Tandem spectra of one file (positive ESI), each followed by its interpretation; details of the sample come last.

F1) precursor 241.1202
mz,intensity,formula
80.052,49,
95.060,47,C5H7N2+
105.056,51,C4H9O3+
107.058,58,
108.081,49,C7H10N+
116.070,188,C5H10NO2+
116.967,90,
117.055,120,C5H9O3+
121.105,55,
126.074,49,
130.073,60,
132.081,469,C9H10N+
133.052,52,
133.092,97,
134.097,673,C9H12N+
134.125,52,
144.082,679,C10H10N+
145.079,176,
146.075,49,
146.085,54,
150.088,109,
151.122,199,C9H15N2+
159.089,66,
161.107,999,C10H13N2+
162.090,273,C10H12NO+
162.105,52,
162.115,83,
162.126,52,
178.085,496,C10H12NO2+
178.110,89,
181.964,55,
188.066,109,
194.045,63,
206.079,72,
222.113,49,
226.136,92,
Call: Ion formula probably C11H17N2O4+. (p = 0.60). It comes off at 5.5 min.

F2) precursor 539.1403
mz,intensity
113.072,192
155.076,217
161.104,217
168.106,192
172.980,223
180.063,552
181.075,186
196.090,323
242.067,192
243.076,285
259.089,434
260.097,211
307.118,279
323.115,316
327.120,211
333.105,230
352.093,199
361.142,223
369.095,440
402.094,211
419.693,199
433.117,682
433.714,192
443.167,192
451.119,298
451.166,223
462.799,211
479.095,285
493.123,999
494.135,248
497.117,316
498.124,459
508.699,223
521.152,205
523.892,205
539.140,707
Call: Small ions: 113.072 C5H9N2O+. Ranked ion formulas (unconfirmed): C19H27N2O16+ (92% of fragment height). It comes off at 5.5 min.

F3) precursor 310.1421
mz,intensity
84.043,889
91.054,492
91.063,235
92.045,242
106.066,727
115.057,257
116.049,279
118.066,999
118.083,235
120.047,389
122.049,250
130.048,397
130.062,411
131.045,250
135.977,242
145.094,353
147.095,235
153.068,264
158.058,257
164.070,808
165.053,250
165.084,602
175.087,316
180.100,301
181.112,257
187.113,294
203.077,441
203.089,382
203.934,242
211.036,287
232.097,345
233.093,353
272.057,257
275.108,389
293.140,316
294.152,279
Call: Ranked ion formulas (unconfirmed): C14H20N3O5+ (81% of fragment height). It comes off at 5.8 min.

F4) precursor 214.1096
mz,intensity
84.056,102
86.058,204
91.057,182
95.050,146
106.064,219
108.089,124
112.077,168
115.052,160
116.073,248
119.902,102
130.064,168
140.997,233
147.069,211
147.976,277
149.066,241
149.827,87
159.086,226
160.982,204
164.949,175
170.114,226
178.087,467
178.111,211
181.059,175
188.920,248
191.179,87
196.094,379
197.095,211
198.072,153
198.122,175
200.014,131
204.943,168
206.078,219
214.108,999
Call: Ion formula probably C10H16NO4+. Some main peaks are unassigned, so the spectrum may be mixed. It comes off at 5.4 min.

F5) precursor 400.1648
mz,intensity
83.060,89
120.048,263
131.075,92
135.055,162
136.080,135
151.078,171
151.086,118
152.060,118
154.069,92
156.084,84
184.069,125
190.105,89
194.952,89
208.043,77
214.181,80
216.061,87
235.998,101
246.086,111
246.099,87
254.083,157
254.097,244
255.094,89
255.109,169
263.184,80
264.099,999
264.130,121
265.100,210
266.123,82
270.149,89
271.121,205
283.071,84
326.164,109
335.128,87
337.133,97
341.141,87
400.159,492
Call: Mass differences fit C2H2O3 to 326.164, C5H7NO3 to 271.121. It comes off at 6.0 min.

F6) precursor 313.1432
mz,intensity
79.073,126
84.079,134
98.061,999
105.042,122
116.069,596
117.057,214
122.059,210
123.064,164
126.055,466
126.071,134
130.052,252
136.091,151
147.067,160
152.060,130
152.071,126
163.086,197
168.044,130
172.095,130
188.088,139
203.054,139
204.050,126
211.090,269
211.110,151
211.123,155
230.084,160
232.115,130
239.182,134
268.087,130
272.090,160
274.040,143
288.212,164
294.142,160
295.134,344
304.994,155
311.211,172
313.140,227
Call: Small ions: 116.069 C5H10NO2+. It comes off at 5.6 min.

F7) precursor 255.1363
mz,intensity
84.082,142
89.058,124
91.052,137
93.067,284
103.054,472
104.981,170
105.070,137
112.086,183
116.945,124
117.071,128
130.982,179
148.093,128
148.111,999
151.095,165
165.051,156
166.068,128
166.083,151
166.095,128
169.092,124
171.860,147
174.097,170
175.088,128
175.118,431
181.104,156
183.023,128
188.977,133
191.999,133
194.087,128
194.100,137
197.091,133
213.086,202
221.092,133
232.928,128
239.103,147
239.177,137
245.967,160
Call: Mass differences fit C3H6 to 213.086. Small ions: 84.082 C5H10N+. It comes off at 6.0 min.

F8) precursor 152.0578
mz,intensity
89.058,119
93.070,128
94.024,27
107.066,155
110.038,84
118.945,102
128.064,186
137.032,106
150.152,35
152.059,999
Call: Composition C5H6N5O+; not identified further. This scan alone may not settle the call. It comes off at 5.3 min.

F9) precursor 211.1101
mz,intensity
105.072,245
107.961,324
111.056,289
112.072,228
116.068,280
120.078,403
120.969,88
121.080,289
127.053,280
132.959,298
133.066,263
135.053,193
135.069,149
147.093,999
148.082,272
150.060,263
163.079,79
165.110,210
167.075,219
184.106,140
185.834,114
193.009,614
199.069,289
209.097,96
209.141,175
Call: Mass differences fit CH2O2 + H2O to 147.093. Small ions: 111.056 C5H7N2O+. It comes off at 5.9 min.

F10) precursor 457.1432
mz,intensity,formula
83.060,111,C4H7N2+
106.063,141,
129.099,118,
136.025,111,C3H6NO5+
140.016,544,C6H6NOS+
141.023,105,
152.084,105,C4H14N3OS+
155.080,118,C7H11N2O2+
157.075,183,C10H9N2+
158.982,115,
166.032,590,C8H8NOS+
182.029,390,
208.043,459,
208.059,275,
209.045,164,
225.069,256,
258.086,144,C13H12N3O3+
265.160,131,C16H25OS+
268.077,190,
274.101,105,
296.101,115,C16H14N3O3+
298.127,259,
306.081,111,C15H16NO4S+
311.069,229,
323.123,108,
328.091,783,C16H14N3O5+
328.106,819,
342.151,124,C15H24N3O4S+
372.352,118,
373.120,105,C14H21N4O6S+
382.106,999,C16H20N3O6S+
382.111,878,C16H20N3O6S+
394.114,144,
455.196,164,
455.208,157,
457.144,160,C18H25N4O8S+ (precursor)
Call: Likely formula C18H24N4O8S ([M+H]+, ion C18H25N4O8S+). (p = 0.75). It comes off at 6.0 min.
Ranked candidates for C18H24N4O8S [M+H]+: acetaminophen glutathione conjugate, CC(=O)Nc1ccc(O)c(SCC(NC(=O)CCC(N)C(=O)O)C(=O)NCC(=O)O)c1, p=0.44; NC(CCC(=O)NC(CSc1c(O)c(O)cc2c1CCN2)C(=O)NCC(=O)O)C(=O)O, p=0.05; other, p=0.51

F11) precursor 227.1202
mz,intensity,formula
84.045,55,C4H6NO+
89.037,28,C7H5+
89.061,18,
95.070,21,
104.051,69,C7H6N+
106.064,104,C7H8N+
118.063,26,
121.076,68,C7H9N2+
130.049,31,
130.062,31,
141.068,21,
143.071,29,
144.081,25,C10H10N+
146.051,19,
149.032,21,
152.079,20,
152.109,18,
153.063,34,
154.065,28,C11H8N+
159.093,32,C10H11N2+
170.060,33,C11H8NO+
170.106,18,
173.090,21,
173.100,20,
175.070,23,
178.062,24,
180.080,19,C13H10N+
187.159,18,
201.073,32,
204.081,26,
204.107,21,
205.086,28,
210.091,359,C14H12NO+
211.093,83,
225.123,19,
227.116,999,C14H15N2O+ (precursor)
Call: Ion formula probably C14H15N2O+. (p = 0.59). It comes off at 6.4 min.

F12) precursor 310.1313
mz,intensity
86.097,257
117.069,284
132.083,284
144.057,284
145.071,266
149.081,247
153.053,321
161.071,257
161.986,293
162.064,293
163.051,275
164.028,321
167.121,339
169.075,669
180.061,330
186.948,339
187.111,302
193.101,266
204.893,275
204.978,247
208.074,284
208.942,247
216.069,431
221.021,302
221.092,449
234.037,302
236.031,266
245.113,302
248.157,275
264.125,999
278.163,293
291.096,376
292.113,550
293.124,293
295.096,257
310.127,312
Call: Mass differences fit CH2O2 to 264.125. Small ions: 86.097 C5H12N+. It comes off at 5.2 min.

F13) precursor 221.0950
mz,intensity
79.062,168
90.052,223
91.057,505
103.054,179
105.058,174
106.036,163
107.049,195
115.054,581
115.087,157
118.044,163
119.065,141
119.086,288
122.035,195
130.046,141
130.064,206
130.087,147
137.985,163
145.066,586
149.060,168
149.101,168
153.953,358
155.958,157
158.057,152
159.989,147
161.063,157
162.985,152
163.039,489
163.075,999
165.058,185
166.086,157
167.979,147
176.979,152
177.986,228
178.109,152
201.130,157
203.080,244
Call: Small ions: 115.087 C5H11N2O+. Ranked ion formulas (unconfirmed): C11H13N2O3+ (67% of fragment height). It comes off at 6.1 min.

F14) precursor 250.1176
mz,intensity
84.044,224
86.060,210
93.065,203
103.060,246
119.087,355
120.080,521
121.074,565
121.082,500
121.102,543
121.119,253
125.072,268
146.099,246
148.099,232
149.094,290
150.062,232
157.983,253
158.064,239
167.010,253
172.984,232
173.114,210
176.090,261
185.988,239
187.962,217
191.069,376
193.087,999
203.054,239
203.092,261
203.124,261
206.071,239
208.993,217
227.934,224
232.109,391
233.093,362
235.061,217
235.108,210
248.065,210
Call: Mass differences fit C5H7NO3 to 121.074. Small ions: 121.102 C9H13+, 86.060 C4H8NO+. It comes off at 5.8 min.

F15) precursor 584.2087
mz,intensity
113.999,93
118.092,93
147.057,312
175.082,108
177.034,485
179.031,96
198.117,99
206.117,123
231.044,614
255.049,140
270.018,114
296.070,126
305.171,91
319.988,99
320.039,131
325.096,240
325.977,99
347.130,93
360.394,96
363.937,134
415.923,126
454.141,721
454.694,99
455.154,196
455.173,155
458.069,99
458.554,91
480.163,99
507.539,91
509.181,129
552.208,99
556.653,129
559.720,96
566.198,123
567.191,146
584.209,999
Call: Mass differences fit H2O to 566.198. Ranked ion formulas (unconfirmed): C32H30N3O8+ (80% of fragment height); C26H32F2N3O10+ (83% of fragment height). It comes off at 6.3 min.

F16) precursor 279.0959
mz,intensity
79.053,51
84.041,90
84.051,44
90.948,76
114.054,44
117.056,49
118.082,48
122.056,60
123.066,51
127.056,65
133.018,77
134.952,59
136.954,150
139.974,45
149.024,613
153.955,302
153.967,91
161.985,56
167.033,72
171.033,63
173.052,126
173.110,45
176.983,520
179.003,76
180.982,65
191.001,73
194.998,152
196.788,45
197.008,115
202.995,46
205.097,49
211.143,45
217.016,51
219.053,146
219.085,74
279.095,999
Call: Ion formula probably C18H16OP+. This scan alone may not settle the call. Some main peaks are unassigned, so the spectrum may be mixed. It comes off at 5.3 min.
